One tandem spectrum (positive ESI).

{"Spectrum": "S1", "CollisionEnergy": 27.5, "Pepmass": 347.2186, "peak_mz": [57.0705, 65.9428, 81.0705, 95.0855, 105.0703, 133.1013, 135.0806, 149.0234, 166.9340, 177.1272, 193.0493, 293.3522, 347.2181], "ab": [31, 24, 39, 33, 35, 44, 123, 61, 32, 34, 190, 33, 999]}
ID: Fragments with one fitting formula: 135.0806 C9H11O+, 133.1013 C10H13+, 105.0703 C8H9+. No formula scored well. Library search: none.

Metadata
Species named by the depositors: Nerium oleander
Acquired on: Q Exactive
Title: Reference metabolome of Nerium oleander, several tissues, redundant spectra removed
